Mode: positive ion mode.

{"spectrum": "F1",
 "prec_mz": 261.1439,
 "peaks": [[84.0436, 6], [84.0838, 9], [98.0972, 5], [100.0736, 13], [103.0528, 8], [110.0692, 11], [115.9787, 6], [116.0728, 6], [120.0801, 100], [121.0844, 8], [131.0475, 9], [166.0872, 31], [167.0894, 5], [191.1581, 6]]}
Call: By mass alone: 98.0972 C6H12N+. No formula scored well. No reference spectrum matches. RT = 0.8 min

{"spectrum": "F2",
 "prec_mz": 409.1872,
 "peaks": [[84.0558, 12, "C3H6N3+"], [95.0849, 25, "C7H11+"], [96.0410, 12], [96.0761, 12], [144.0815, 13, "C10H10N+"], [146.0597, 67, "C9H8NO+"], [147.0610, 21], [186.1225, 12, "C8H16N3O2+"], [188.0694, 100, "C11H10NO2+"], [189.0741, 16], [205.0941, 19, "C6H13N4O4+"], [213.9992, 12], [253.1722, 14], [359.2584, 14]]}
Call: Likely formula C22H24N4O4 ([M+H]+, ion C22H25N4O4+). (p = 0.83). RT = 2.6 min

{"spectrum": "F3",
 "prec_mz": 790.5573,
 "peaks": [[84.0446, 10, "C4H6NO+"], [109.0835, 10], [184.0735, 100], [185.0795, 14], [187.0574, 11], [204.0891, 11], [230.1675, 12], [332.1371, 12], [361.1849, 11], [362.9551, 11], [603.1468, 14], [605.5475, 23, "C39H73O4+"], [606.5526, 12, "C35H77NO4P+"], [653.2086, 12]]}
Call: A weak lead: PC 34:2;O2, C42H80NO10P, [M+H]+. (p = 0.58). RT = 6.3 min

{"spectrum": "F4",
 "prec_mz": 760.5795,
 "peaks": [[84.0810, 8, "C5H10N+"], [156.1822, 8], [184.0724, 100], [184.0961, 8, "C9H14NO3+"], [185.0742, 12], [186.0717, 15], [359.2269, 8], [437.1879, 10], [478.8044, 7], [492.9571, 7], [579.9073, 8], [617.5062, 8, "C39H70O3P+"], [617.5408, 8], [760.5706, 8]]}
Call: A weak lead: PC 34:1, C42H82NO8P, [M+H]+. (p = 0.58). RT = 6.3 min

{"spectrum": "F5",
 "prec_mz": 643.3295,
 "peaks": [[86.0909, 11], [127.0597, 11, "C4H7N4O+"], [172.0356, 13, "C5H6N3O4+"], [183.1499, 12, "C10H19N2O+"], [215.1385, 16, "C10H19N2O3+"], [229.1530, 100, "C11H21N2O3+"], [230.1604, 22, "C9H20N5O2+"], [231.1131, 12, "C13H15N2O2+"], [286.1393, 19, "C12H20N3O5+"], [319.0714, 12], [387.1816, 13], [417.2507, 13], [439.0824, 13], [643.3292, 12, "C28H47N6O11+ (precursor)"]]}
Call: Likely formula C28H46N6O11 ([M+H]+, ion C28H47N6O11+). Likely class: Polypeptides. This scan alone may not settle the call. (p = 0.87). RT = 3.3 min

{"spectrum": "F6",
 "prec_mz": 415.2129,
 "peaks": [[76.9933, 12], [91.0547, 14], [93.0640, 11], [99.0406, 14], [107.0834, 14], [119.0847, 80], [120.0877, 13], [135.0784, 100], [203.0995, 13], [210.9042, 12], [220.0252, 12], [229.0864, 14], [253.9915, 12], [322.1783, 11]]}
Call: Best ion formula, uncertain: C24H31O6+. This scan alone may not settle the call. Some main peaks are unassigned, so the spectrum may be mixed. RT = 6.0 min

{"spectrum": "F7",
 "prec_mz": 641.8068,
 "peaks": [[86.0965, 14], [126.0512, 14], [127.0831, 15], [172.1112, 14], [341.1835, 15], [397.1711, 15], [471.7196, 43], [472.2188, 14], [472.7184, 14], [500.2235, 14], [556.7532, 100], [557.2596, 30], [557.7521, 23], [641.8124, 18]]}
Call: By mass alone: 86.0965 C5H12N+. No formula scored well. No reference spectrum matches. RT = 2.8 min

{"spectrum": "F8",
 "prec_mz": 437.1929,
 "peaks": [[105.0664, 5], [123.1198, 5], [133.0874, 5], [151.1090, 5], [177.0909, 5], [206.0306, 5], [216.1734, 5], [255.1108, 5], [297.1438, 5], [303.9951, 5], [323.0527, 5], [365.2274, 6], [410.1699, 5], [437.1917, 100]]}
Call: Best ion formula, uncertain: C24H30NaO6+. This scan alone may not settle the call. RT = 6.0 min

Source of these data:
Organism listed for the study: Homo sapiens
Instrument: maXis
Preparation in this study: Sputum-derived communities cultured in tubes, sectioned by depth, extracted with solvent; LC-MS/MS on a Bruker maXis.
Sample metadata: material: sputum culture section; treatment: tobramycin
Study: 3D WinCF Tubes
